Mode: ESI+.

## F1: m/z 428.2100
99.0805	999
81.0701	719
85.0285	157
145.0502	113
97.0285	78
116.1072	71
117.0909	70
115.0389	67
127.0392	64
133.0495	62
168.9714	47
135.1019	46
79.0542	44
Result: Tentative formulas, best first: C21H34NO6S+ (92% of fragment height). Under C21H34NO6S+: assigned ions: 145.0502 C6H9O4+, 135.1019 C6H15O3+, 133.0495 C5H9O4+, 127.0392 C6H7O3+, 117.0909 C6H13O2+, 116.1072 C6H14NO+, 115.0389 C5H7O3+, 99.0805 C6H11O+, 97.0285 C5H5O2+, 85.0285 C4H5O2+, 81.0701 C6H9+, 79.0542 C6H7+. tR 1.7 min.

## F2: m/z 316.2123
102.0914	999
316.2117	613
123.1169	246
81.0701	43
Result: Likely formula C16H29NO5 ([M+H]+, ion C16H30NO5+). Estimated probability 0.90. tR 1.8 min.
Chance of each structure for C16H29NO5 [M+H]+: COC(=O)CCC(=O)OCCN1C(C)(C)CC(O)CC1(C)C: 0.11 | CC1(C)CC(OC(=O)CCCC(=O)O)CC(C)(C)N1CCO (in silico): 0.03 | COC(=O)CCC(=O)OC1CC(C)(C)N(CCO)C(C)(C)C1 (in silico): 0.03 | other: 0.83
Assigned peaks: 81.0701 C6H9+ | 102.0914 C5H12NO+ | 123.1169 C9H15+ | 316.2117 C16H30NO5+ precursor

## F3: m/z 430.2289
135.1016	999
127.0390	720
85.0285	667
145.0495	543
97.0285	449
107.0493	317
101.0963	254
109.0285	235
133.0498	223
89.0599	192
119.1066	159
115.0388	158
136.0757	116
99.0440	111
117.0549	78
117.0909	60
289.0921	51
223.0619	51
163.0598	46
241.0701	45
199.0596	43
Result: Likely formula C17H32O11 ([M+NH4]+, ion C17H36NO11+). Estimated probability 0.87. tR 1.9 min.
Assigned peaks: 85.0285 C4H5O2+ | 89.0599 C4H9O2+ | 97.0285 C5H5O2+ | 99.0440 C5H7O2+ | 101.0963 C6H13O+ | 107.0493 C7H7O+ | 109.0285 C6H5O2+ | 115.0388 C5H7O3+ | 117.0549 C5H9O3+ | 117.0909 C6H13O2+ | 119.1066 C6H15O2+ | 127.0390 C6H7O3+ | 133.0498 C5H9O4+ | 135.1016 C6H15O3+ | 145.0495 C6H9O4+ | 163.0598 C6H11O5+ | 199.0596 C9H11O5+

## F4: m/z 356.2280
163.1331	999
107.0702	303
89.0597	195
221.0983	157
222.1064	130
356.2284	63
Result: Tentative composition C15H34NO8+. Estimated probability 0.70. tR 2.2 min.
Assigned peaks: 89.0597 C4H9O2+ | 107.0702 C4H11O3+ | 163.1331 C8H19O3+ | 356.2284 C15H34NO8+ precursor

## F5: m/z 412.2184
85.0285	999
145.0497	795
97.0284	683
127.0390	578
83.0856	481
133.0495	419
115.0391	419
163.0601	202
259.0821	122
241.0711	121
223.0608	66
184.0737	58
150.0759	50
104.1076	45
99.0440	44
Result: Likely 3-Hexenylvicianoside, CCC=CCCOC1OC(COC2OCC(O)C(O)C2O)C(O)C(O)C1O or a close isomer (C17H30O10, [M+NH4]+). Estimated probability 0.75. tR 2.3 min.
Chance of each structure for C17H30O10 [M+NH4]+: 3-Hexenylvicianoside, CCC=CCCOC1OC(COC2OCC(O)C(O)C2O)C(O)C(O)C1O: 0.40 | CCC=CCCOC1OC(COC2OC(CO)C(O)C2O)C(O)C(O)C1O: 0.09 | CCC=CCCOC1OC(COC2OCC(O)(CO)C2O)C(O)C(O)C1O: 0.04 | other: 0.47
Assigned peaks: 83.0856 C6H11+ | 85.0285 C4H5O2+ | 97.0284 C5H5O2+ | 99.0440 C5H7O2+ | 115.0391 C5H7O3+ | 127.0390 C6H7O3+ | 133.0495 C5H9O4+ | 145.0497 C6H9O4+ | 150.0759 C5H12NO4+ | 163.0601 C6H11O5+ | 223.0608 C11H11O5+

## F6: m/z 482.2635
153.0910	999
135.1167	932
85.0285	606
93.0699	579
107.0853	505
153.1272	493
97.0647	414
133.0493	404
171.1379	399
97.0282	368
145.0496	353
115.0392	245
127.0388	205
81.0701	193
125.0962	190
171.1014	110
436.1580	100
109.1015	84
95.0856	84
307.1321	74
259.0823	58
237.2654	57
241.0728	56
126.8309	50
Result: Low-mass fragments fit 171.1379 C10H19O2+, 153.1272 C10H17O+, 135.1167 C10H15+, 127.0388 C6H7O3+, 125.0962 C8H13O+, 115.0392 C5H7O3+, 109.1015 C8H13+, 107.0853 C8H11+, 97.0647 C6H9O+, 97.0282 C5H5O2+, 95.0856 C7H11+, 93.0699 C7H9+, 85.0285 C4H5O2+, 81.0701 C6H9+. tR 2.3 min.

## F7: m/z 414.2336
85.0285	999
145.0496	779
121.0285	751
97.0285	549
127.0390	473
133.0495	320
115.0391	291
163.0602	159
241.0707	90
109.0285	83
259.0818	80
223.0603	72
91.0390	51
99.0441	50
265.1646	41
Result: [M+NH4]+ of C17H32O10; a weak lead is hexyl 6-O-pentopyranosylhexopyranoside, CCCCCCOC1OC(COC2OCC(O)C(O)C2O)C(O)C(O)C1O or something close to it. Estimated probability 0.53. tR 2.4 min.
Chance of each structure for C17H32O10 [M+NH4]+: hexyl 6-O-pentopyranosylhexopyranoside, CCCCCCOC1OC(COC2OCC(O)C(O)C2O)C(O)C(O)C1O: 0.42 | 1-Hexanol arabinosylglucoside, CCCCCCOC1OC(COC2OC(CO)C(O)C2O)C(O)C(O)C1O: 0.09 | other: 0.49
Assigned peaks: 85.0285 C4H5O2+ | 91.0390 C3H7O3+ | 97.0285 C5H5O2+ | 99.0441 C5H7O2+ | 109.0285 C6H5O2+ | 115.0391 C5H7O3+ | 121.0285 C7H5O2+ | 127.0390 C6H7O3+ | 133.0495 C5H9O4+ | 145.0496 C6H9O4+ | 163.0602 C6H11O5+ | 223.0603 C11H11O5+ | 265.1646 C12H25O6+

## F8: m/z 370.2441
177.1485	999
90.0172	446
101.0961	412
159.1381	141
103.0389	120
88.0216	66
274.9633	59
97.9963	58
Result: Low-mass fragments fit 159.1381 C9H19O2+, 103.0389 C4H7O3+, 101.0961 C6H13O+. tR 2.4 min.

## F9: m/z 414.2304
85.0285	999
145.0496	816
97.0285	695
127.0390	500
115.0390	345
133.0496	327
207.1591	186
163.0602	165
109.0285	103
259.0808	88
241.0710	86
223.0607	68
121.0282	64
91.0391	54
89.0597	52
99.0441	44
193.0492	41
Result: Tentative formulas, best first: C21H36NO5S+ (91% of fragment height). Low-mass fragments fit 163.0602 C6H11O5+, 127.0390 C6H7O3+, 115.0390 C5H7O3+, 109.0285 C6H5O2+, 97.0285 C5H5O2+, 91.0391 C3H7O3+, 89.0597 C4H9O2+, 85.0285 C4H5O2+. Often a marker: 163.0602 (hexose oxonium); isomers are possible. tR 2.4 min.

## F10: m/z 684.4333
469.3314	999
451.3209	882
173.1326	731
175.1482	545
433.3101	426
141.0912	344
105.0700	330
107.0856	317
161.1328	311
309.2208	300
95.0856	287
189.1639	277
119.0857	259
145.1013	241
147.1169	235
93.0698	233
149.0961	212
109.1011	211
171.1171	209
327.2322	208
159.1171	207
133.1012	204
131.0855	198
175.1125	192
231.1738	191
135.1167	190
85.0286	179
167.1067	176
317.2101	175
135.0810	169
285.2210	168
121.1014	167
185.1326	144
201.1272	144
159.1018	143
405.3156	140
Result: Likely formula C36H58O11 ([M+NH4]+, ion C36H62NO11+). Estimated probability 0.94. tR 2.6 min.
Assigned peaks: 85.0286 C4H5O2+ | 93.0698 C7H9+ | 95.0856 C7H11+ | 105.0700 C8H9+ | 107.0856 C8H11+ | 109.1011 C8H13+ | 119.0857 C9H11+ | 121.1014 C9H13+ | 131.0855 C10H11+ | 133.1012 C10H13+ | 135.0810 C9H11O+ | 135.1167 C10H15+ | 141.0912 C8H13O2+ | 145.1013 C11H13+ | 147.1169 C11H15+ | 149.0961 C10H13O+ | 159.1018 C8H15O3+ | 159.1171 C12H15+ | 161.1328 C12H17+ | 167.1067 C10H15O2+ | 171.1171 C13H15+ | 173.1326 C13H17+ | 175.1125 C12H15O+ | 175.1482 C13H19+ | 185.1326 C14H17+ | 189.1639 C14H21+ | 201.1272 C14H17O+ | 231.1738 C16H23O+ | 285.2210 C20H29O+ | 309.2208 C22H29O+ | 317.2101 C20H29O3+ | 327.2322 C22H31O2+

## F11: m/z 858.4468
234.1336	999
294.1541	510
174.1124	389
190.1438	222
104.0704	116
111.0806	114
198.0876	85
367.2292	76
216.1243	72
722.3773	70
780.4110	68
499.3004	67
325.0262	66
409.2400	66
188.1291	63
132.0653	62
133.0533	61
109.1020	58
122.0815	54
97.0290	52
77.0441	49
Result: Low-mass fragments fit 174.1124 C8H16NO3+, 132.0653 C5H10NO3+, 122.0815 C4H12NO3+, 111.0806 C7H11O+, 104.0704 C4H10NO2+, 97.0290 C5H5O2+. tR 2.7 min.

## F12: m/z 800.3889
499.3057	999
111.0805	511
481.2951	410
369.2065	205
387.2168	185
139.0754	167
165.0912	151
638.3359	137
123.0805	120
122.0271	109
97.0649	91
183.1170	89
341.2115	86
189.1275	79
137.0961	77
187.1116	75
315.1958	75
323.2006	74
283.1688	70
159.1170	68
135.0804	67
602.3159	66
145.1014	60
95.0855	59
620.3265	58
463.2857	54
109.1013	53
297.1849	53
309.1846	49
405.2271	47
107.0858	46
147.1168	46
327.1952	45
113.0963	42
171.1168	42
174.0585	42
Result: Likely formula C39H61NO14S ([M+H]+, ion C39H62NO14S+). Estimated probability 0.76. tR 2.7 min.
Chance of each structure for C39H61NO14S [M+H]+: CC1(C)C(=O)C(OC2OC(CO)C(O)C(O)C2O)CC2C1=CCC1C2(C)C(=O)CC2(C)C(C(C)(O)C(=O)CC(SCC(N)C(=O)O)C(C)(C)O)C(O)CC12C (in silico): 0.14 | other: 0.86
Assigned peaks: 95.0855 C7H11+ | 97.0649 C6H9O+ | 107.0858 C8H11+ | 109.1013 C8H13+ | 111.0805 C7H11O+ | 113.0963 C7H13O+ | 122.0271 C3H8NO2S+ | 123.0805 C8H11O+ | 135.0804 C9H11O+ | 137.0961 C9H13O+ | 139.0754 C8H11O2+ | 145.1014 C11H13+ | 147.1168 C11H15+ | 159.1170 C12H15+ | 165.0912 C10H13O2+ | 171.1168 C13H15+ | 174.0585 C7H12NO2S+ | 183.1170 C14H15+ | 187.1116 C13H15O+ | 189.1275 C13H17O+ | 283.1688 C19H23O2+ | 297.1849 C20H25O2+ | 309.1846 C21H25O2+ | 315.1958 C20H27O3+ | 323.2006 C22H27O2+ | 327.1952 C21H27O3+ | 341.2115 C22H29O3+ | 369.2065 C23H29O4+ | 387.2168 C23H31O5+ | 405.2271 C23H33O6+ | 463.2857 C30H39O4+ | 481.2951 C30H41O5+ | 499.3057 C30H43O6+ | 620.3265 C33H50NO8S+ | 638.3359 C33H52NO9S+

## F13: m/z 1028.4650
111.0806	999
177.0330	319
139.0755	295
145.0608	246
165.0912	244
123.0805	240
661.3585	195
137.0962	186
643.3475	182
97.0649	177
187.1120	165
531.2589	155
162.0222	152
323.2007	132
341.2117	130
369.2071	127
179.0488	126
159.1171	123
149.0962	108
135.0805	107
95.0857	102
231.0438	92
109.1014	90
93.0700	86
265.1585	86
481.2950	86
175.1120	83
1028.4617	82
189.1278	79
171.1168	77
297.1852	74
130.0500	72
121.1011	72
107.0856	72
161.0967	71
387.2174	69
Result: Tentative composition C48H74N3O19S+. A better scan would help confirm this. Estimated probability 0.72. tR 2.7 min.
Assigned peaks: 93.0700 C7H9+ | 95.0857 C7H11+ | 97.0649 C6H9O+ | 107.0856 C8H11+ | 109.1014 C8H13+ | 111.0806 C7H11O+ | 121.1011 C9H13+ | 123.0805 C8H11O+ | 130.0500 C5H8NO3+ | 135.0805 C9H11O+ | 137.0962 C9H13O+ | 139.0755 C8H11O2+ | 145.0608 C5H9N2O3+ | 149.0962 C10H13O+ | 159.1171 C12H15+ | 161.0967 C11H13O+ | 162.0222 C5H8NO3S+ | 165.0912 C10H13O2+ | 171.1168 C13H15+ | 175.1120 C12H15O+ | 187.1120 C13H15O+ | 189.1278 C13H17O+ | 1028.4617 C48H74N3O19S+ precursor

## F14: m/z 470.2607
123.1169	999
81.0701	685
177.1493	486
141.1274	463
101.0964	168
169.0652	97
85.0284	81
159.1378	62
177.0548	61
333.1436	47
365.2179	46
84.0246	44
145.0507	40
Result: Tentative composition C20H40NO11+. Estimated probability 0.73. tR 2.7 min.
Assigned peaks: 81.0701 C6H9+ | 85.0284 C4H5O2+ | 101.0964 C6H13O+ | 123.1169 C9H15+ | 141.1274 C9H17O+ | 159.1378 C9H19O2+ | 169.0652 C12H9O+ | 177.0548 C10H9O3+ | 177.1493 C9H21O3+ | 365.2179 C17H33O8+

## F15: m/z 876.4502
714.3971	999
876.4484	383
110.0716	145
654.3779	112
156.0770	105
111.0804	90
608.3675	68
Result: Losses from the precursor: C6H10O5 to 714.3971. Low-mass fragments fit 156.0770 C6H10N3O2+, 111.0804 C7H11O+. tR 2.7 min.

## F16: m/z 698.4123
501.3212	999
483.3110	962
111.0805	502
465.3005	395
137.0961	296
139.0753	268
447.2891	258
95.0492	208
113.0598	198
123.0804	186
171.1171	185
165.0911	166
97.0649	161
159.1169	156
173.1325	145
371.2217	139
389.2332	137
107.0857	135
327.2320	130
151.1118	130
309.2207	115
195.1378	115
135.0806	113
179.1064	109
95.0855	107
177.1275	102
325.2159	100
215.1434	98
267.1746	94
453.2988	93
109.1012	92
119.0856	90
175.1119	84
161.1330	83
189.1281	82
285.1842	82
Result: [M+NH4]+ of C36H56O12; a weak lead is CC(C)(O)C=CC(=O)C(C)(O)C1C(O)CC2(C)C3CC=C4C(CC(OC5OC(CO)C(O)C(O)C5O)C(O)C4(C)C)C3(C)C(=O)CC12C or something close to it. Estimated probability 0.51. tR 2.8 min.
Assigned peaks: 95.0492 C6H7O+ | 95.0855 C7H11+ | 97.0649 C6H9O+ | 107.0857 C8H11+ | 109.1012 C8H13+ | 111.0805 C7H11O+ | 113.0598 C6H9O2+ | 119.0856 C9H11+ | 123.0804 C8H11O+ | 135.0806 C9H11O+ | 137.0961 C9H13O+ | 139.0753 C8H11O2+ | 151.1118 C10H15O+ | 159.1169 C12H15+ | 161.1330 C12H17+ | 165.0911 C10H13O2+ | 171.1171 C13H15+ | 173.1325 C13H17+ | 175.1119 C12H15O+ | 177.1275 C12H17O+ | 179.1064 C11H15O2+ | 189.1281 C13H17O+ | 195.1378 C12H19O2+ | 215.1434 C15H19O+ | 267.1746 C19H23O+ | 285.1842 C19H25O2+ | 309.2207 C22H29O+ | 325.2159 C22H29O2+ | 327.2320 C22H31O2+ | 371.2217 C23H31O4+ | 389.2332 C23H33O5+ | 501.3212 C30H45O6+

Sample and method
Sample origin: Cucumis melo
MS platform: Q Exactive
Material: root, start section
Time: 5 days
Dataset: bacterized roots
